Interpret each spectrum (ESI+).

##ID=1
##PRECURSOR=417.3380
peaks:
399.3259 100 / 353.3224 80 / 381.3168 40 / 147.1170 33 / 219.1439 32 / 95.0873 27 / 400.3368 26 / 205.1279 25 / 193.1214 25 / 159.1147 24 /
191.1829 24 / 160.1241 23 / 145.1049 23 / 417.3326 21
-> Ion formula C27H45O3+; adduct and structure open. RT 8.0 min.

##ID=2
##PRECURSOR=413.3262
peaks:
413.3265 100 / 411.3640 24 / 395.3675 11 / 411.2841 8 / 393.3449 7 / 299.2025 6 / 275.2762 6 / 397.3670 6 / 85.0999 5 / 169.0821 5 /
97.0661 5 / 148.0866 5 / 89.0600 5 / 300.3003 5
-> Low-mass fragments fit 89.0600 C4H9O2+. RT 7.2 min.

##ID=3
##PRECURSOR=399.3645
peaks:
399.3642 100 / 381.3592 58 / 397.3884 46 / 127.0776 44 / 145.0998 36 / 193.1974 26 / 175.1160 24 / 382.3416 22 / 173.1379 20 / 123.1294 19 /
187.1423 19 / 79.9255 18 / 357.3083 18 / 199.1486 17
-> Ion formula probably C28H47O+. This scan alone may not settle the call. RT 8.3 min.

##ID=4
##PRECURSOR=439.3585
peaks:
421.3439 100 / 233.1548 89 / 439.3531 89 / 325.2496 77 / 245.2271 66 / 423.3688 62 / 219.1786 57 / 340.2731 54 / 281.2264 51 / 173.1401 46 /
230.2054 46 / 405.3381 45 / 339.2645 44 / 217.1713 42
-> Ion formula probably C30H47O2+. This scan alone may not settle the call. RT 8.0 min.

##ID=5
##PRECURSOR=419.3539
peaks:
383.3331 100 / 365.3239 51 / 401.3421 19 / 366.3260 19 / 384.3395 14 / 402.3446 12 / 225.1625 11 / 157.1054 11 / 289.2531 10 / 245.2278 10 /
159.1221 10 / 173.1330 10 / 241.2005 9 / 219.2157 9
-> Losses from the precursor: H2O to 401.3421, 2 H2O to 383.3331, 3 H2O to 365.3239. Tentative formulas, best first: C27H47O3+, score 0.89. Under C27H47O3+: peaks explained: 401.3421 C27H45O2+, 383.3331 C27H43O+, 365.3239 C27H41+, 289.2531 C20H33O+, 245.2278 C18H29+, 173.1330 C13H17+. RT 8.3 min.

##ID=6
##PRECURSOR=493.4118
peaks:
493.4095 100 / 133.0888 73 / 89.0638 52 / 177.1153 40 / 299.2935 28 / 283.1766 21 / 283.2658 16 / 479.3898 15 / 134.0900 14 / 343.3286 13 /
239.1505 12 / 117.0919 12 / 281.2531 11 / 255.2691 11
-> Ion formula probably C27H57O7+. Another ion of the same compound would help confirm this. RT 7.7 min.

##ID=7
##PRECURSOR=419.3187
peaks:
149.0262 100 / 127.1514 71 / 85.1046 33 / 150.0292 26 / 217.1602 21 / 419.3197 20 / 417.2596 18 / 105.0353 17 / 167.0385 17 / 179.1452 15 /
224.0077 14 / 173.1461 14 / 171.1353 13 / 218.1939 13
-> Ion formula probably C26H43O4+. Some main peaks are unassigned, so the spectrum may be mixed. RT 8.8 min.

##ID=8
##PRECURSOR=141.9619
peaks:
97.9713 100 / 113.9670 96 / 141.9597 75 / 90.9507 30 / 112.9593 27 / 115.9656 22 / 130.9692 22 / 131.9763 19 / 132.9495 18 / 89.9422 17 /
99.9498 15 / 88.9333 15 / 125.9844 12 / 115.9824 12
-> Losses from the precursor: CO to 113.9670, CO2 to 97.9713. RT 10.0 min.

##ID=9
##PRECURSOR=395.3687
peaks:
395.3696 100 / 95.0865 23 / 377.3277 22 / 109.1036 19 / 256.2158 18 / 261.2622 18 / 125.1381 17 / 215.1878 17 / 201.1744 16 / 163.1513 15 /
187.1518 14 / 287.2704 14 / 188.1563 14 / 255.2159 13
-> Ion formula probably C29H47+. Another ion of the same compound would help confirm this. Some main peaks are unassigned, so the spectrum may be mixed. RT 8.0 min.

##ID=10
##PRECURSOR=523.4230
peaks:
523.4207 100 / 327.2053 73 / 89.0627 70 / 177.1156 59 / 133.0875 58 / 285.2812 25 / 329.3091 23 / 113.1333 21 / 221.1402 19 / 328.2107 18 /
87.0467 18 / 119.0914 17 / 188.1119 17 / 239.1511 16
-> Ion formula probably C28H59O8+. RT 7.4 min.

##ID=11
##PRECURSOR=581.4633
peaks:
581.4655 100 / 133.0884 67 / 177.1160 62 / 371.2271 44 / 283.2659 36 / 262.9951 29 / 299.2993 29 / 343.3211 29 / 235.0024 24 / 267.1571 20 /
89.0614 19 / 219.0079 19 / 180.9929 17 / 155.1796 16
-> Low-mass fragments fit 155.1796 C11H23+, 89.0614 C4H9O2+. RT 7.7 min.

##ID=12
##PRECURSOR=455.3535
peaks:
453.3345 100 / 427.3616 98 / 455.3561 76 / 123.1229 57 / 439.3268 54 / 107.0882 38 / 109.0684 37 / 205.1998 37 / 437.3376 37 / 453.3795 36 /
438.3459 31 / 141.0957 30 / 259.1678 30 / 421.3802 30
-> Ion formula probably C30H47O3+. This scan alone may not settle the call. Some main peaks are unassigned, so the spectrum may be mixed. RT 8.0 min.

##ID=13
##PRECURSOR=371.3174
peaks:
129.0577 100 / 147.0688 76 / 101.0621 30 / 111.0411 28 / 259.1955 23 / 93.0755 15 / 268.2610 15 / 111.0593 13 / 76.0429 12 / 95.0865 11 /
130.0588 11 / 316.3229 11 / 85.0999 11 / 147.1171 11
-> Ion formula probably C22H43O4+. Some main peaks are unassigned, so the spectrum may be mixed. RT 8.4 min.

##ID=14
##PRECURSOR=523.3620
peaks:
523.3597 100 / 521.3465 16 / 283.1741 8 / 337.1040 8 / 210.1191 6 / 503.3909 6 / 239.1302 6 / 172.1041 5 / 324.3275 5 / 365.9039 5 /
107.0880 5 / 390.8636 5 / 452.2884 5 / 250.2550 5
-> Ion formula C28H52NaO7+; adduct and structure open. Another ion of the same compound would help confirm this. RT 7.9 min.

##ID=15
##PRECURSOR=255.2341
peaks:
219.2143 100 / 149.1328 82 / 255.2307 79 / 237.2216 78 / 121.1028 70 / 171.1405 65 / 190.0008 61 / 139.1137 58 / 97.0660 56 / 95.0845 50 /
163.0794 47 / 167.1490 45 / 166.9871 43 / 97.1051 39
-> Losses from the precursor: 2 H2O to 219.2143. RT 7.2 min.

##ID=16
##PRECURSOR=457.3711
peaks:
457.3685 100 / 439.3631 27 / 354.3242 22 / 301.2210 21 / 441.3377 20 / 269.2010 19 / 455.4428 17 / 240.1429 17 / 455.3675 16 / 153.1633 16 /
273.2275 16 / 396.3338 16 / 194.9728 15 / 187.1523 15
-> Ion formula probably C30H49O3+. Some main peaks are unassigned, so the spectrum may be mixed. RT 8.2 min.

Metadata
Organism: Homo sapiens
Mass spectrometer: maXis
Preparation in this study: Swab samples, reversed-phase C18 column, positive ion mode LC-MS on a maXis qTOF instrument.
Material: skin swab, foot
Method: C18 column, positive mode, maXis
Dataset: Surferbiome Morocco
Accession: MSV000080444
